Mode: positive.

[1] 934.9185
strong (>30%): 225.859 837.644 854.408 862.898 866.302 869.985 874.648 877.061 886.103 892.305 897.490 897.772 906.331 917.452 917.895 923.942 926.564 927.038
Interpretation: Precursor loses NH3 to 917.895. Formula: undetermined. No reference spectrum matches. The spectrum may be mixed. Elutes at 524 s. CE 15.

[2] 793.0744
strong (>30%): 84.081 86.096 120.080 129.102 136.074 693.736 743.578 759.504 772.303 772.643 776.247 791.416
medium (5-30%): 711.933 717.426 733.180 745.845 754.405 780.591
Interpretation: Formula: undetermined. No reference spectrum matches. The spectrum may be mixed. Elutes at 529 s. CE 15.

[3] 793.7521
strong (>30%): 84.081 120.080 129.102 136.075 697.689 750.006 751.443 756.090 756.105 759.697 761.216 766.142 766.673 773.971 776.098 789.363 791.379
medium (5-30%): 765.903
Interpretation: Formula: undetermined. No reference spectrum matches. The spectrum may be mixed. Elutes at 532 s. CE 15.

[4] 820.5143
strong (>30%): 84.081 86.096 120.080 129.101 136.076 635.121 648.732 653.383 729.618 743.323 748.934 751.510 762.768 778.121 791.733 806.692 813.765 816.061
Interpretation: Formula: undetermined. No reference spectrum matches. The spectrum may be mixed. Elutes at 536 s. CE 15.

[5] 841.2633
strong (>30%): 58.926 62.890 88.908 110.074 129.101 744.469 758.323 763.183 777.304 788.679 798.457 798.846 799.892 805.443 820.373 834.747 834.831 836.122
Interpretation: Formula: undetermined. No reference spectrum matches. The spectrum may be mixed. Elutes at 546 s. CE 15.

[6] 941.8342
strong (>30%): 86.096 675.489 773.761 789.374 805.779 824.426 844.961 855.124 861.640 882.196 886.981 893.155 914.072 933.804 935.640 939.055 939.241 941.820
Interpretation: Formula: undetermined. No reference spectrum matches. The spectrum may be mixed. Elutes at 546 s. CE 15.

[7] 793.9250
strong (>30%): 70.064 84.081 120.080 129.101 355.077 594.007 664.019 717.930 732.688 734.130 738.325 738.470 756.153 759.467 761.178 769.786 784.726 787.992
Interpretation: Formula: undetermined. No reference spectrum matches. The spectrum may be mixed. Elutes at 549 s. CE 15.

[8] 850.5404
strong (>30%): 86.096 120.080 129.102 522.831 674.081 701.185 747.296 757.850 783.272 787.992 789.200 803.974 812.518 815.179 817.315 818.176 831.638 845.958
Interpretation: Formula: undetermined. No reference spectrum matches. The spectrum may be mixed. Elutes at 557 s. CE 15.

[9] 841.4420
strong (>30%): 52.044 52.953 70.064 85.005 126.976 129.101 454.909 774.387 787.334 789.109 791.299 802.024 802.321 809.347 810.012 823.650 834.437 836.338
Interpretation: Formula: undetermined. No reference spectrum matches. The spectrum may be mixed. Elutes at 558 s. CE 15.

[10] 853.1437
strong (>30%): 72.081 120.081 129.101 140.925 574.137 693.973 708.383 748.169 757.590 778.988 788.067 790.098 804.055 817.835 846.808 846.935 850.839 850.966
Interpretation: Formula: undetermined. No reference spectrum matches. The spectrum may be mixed. Elutes at 561 s. CE 15.

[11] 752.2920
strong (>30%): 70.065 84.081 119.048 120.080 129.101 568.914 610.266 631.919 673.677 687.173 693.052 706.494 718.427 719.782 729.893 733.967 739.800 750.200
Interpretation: Formula: undetermined. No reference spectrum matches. The spectrum may be mixed. Elutes at 565 s. CE 15.

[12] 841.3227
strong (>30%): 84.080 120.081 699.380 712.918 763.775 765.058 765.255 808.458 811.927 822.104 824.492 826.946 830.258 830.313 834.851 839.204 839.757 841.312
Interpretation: Formula: undetermined. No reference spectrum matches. The spectrum may be mixed. Elutes at 571 s. CE 15.

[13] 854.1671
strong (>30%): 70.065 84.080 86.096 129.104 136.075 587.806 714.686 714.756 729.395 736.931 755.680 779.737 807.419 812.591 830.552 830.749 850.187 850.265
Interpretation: Formula: undetermined. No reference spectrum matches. The spectrum may be mixed. Elutes at 571 s. CE 15.

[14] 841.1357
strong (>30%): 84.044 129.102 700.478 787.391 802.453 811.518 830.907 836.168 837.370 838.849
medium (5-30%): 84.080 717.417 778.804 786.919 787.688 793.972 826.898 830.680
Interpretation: Formula: undetermined. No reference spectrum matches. The spectrum may be mixed. Elutes at 576 s. CE 15.

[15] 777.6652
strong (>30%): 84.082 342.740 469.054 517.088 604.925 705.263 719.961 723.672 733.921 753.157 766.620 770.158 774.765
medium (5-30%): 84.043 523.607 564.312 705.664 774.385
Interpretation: Formula: undetermined. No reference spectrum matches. The spectrum may be mixed. Elutes at 580 s. CE 15.

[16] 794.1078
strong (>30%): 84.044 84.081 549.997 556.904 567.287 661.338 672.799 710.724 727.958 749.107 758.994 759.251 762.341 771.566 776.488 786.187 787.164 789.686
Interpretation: Formula: undetermined. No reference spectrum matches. The spectrum may be mixed. Elutes at 585 s. CE 15.

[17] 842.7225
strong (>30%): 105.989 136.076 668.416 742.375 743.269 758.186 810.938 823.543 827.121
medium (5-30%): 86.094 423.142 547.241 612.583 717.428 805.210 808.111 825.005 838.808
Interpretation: Formula: undetermined. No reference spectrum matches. The spectrum may be mixed. Elutes at 596 s. CE 15.

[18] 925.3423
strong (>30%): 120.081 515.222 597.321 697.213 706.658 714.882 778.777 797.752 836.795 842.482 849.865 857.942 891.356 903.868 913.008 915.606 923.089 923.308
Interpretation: Precursor loses H2S to 891.356. Formula: undetermined. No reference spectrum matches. The spectrum may be mixed. Elutes at 601 s. CE 15.

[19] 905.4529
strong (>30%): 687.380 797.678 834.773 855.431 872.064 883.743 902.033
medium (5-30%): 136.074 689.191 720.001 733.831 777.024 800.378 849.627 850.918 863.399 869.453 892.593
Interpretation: Formula: undetermined. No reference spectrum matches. The spectrum may be mixed. Elutes at 601 s. CE 15.

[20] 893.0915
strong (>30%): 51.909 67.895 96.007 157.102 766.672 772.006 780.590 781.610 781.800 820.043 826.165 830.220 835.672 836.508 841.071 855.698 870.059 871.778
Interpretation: Formula: undetermined. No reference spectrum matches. The spectrum may be mixed. Elutes at 602 s. CE 15.

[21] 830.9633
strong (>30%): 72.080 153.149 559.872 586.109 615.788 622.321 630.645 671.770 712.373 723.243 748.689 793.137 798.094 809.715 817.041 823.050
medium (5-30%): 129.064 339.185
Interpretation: Formula: undetermined. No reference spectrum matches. The spectrum may be mixed. Elutes at 607 s. CE 15.

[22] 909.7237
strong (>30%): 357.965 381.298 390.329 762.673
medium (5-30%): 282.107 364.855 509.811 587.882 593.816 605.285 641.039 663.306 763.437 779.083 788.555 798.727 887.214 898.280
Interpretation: Formula: undetermined. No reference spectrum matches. The spectrum may be mixed. Elutes at 613 s. CE 15.

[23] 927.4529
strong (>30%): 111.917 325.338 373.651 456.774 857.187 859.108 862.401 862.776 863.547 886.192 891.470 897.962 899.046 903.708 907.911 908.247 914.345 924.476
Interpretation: Precursor loses HCl to 891.470. Formula: undetermined. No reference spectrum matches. The spectrum may be mixed. Elutes at 616 s. CE 15.

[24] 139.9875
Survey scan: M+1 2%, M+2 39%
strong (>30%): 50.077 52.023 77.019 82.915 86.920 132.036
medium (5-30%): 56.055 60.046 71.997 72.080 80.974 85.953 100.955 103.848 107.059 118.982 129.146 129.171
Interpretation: Formula: undetermined. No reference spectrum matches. Elutes at 629 s. CE 15.

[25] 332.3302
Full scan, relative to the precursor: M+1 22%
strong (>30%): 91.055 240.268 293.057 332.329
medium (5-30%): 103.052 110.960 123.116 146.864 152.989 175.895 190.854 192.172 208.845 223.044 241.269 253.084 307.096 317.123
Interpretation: [M]+ of C23H42N; a weak lead is Benzyl-dimethyl-tetradecylammonium, CCCCCCCCCCCCCC[N+](C)(C)Cc1ccccc1 or something close to it. Elutes at 640 s. CE 15.

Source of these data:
MS platform: Waters SYNAPT G2-S
